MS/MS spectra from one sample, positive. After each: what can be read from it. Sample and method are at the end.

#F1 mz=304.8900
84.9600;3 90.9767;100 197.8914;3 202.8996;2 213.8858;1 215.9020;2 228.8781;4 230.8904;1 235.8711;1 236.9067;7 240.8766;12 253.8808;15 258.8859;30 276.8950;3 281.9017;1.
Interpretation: Reads as inorganic or metal-containing ion. Confidence 0.80. Observed at 465 s.

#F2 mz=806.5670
79.0544;2 81.0700;10(C6H9+) 83.0856;3 86.0966;40(C5H12N+) 93.0699;3 95.0855;8(C7H11+) 97.1013;2 107.0854;2 109.1014;4(C8H13+) 121.1012;3 123.1168;2 135.1169;3 144.1133;4 146.9819;100(C2H5NaO4P+) 184.0736;2 265.2517;2 467.2543;2 601.5198;10(C39H69O4+) 622.4910;2 623.5013;55 747.4939;34(C41H73NaO8P+ loss of C3H9N) 806.5668;29(C44H82NNaO8P+ precursor).
Interpretation: Likely formula C44H82NO8P ([M+Na]+, ion C44H82NNaO8P+). Likely class: Glycerophospholipids. Confidence 0.83. Observed at 462 s.

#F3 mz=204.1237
87.0442;100(C4H7O2+) 101.0600;4(C5H9O2+) 130.0870;5(C6H12NO2+ loss of C3H6O2) 135.0025;3 144.1020;25(C7H14NO2+ loss of C2H4O2) 158.0813;8(C7H12NO3+ loss of C2H6O) 162.9971;3 200.9307;2 204.1254;19(C9H18NO4+ precursor).
Interpretation: Ion formula probably C9H18NO4+. Confidence 0.74. Observed at 389 s.

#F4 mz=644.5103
121.0648;2 123.0804;3 139.0757;8(C8H11O2+) 149.0599;7(C9H9O2+) 167.0704;10(C9H11O3+) 169.0853;2 177.0549;2 185.0809;7(C9H13O4+) 195.0656;13(C10H11O4+) 213.0760;100(C10H13O5+) 231.0870;9(C10H15O6+) 240.7530;1 298.1824;2 455.3379;2 539.6004;1.
Interpretation: Likely formula C36H66O8 ([M+NH4]+, ion C36H70NO8+). Confidence 0.78. Observed at 392 s.

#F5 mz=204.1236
86.0606;2 87.0442;100(C4H7O2+) 101.0598;3 130.0864;3 135.0031;2 142.8781;2 144.1022;27(C7H14NO2+ loss of C2H4O2) 158.0814;8(C7H12NO3+ loss of C2H6O) 162.1140;2 162.9980;2 204.1251;19(C9H18NO4+ precursor).
Interpretation: Ion formula probably C9H18NO4+. Confidence 0.74. Observed at 450 s.

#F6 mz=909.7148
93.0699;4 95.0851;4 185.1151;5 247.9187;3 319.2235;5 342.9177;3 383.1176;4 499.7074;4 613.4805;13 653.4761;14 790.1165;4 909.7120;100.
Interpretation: Small ions: 95.0851 C7H11+, 93.0699 C7H9+. Formula: undetermined. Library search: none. Observed at 421 s.

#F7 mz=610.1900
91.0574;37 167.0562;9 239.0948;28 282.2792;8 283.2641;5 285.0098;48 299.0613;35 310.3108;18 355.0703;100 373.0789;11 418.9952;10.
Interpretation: Reads as siloxane background ion. Confidence 0.95. Observed at 442 s.

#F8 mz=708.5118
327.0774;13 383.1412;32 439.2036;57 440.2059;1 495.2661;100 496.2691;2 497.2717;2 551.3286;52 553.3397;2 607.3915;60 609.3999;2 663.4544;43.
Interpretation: Losses from the precursor: C2H7N to 663.4544. Candidate ion formulas, none certain: C44H71NO4P+, score 0.22. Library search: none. Observed at 455 s.

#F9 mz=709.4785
81.0700;9(C6H9+) 85.1017;3 95.0854;11(C7H11+) 107.0853;2 109.1012;5(C8H13+) 134.9818;89(CH5NaO4P+) 160.0550;3 204.0634;2 345.0048;3 453.2345;3 456.6847;3 528.0733;3 575.5048;21(C37H67O4+) 597.4863;100 709.4786;30(C38H71NaO8P+ precursor).
Interpretation: Likely formula C38H71O8P ([M+Na]+, ion C38H71NaO8P+). Likely class: Glycerophospholipids. Confidence 0.99. Observed at 421 s.
Ranked candidates for C38H71O8P [M+Na]+: CCCCCC=CCC=CCCCCCCCC(=O)OC(COC(=O)CCCCCCCCCCCCCCC)COP(=O)(O)OC: 0.30; CCCCCC=CCC=CCCCCCCCC(=O)OCC(COP(=O)(O)OC)OC(=O)CCCCCCCCCCCCCCC (in silico): 0.05; CCCCCCC=CCC=CCCCCCCCC(=O)OC(COC(=O)CCCCCCCCCCCCCC)COP(=O)(O)OC: 0.04; CCCCCC=CCC=CCCCCCCCCCC(=O)OC(COC(=O)CCCCCCCCCCCCC)COP(=O)(O)OC: 0.03; none of these: 0.58

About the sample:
Sample origin: Zea mays, Bacillus subtilis
Mass spectrometer: Q-Exactive
Study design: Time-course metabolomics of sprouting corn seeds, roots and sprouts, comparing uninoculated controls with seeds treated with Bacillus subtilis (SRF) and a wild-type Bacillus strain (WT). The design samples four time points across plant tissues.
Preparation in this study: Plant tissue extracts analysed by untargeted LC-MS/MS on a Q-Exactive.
Run details: time: time point T2; material: root
Study: Corn Time Laps II
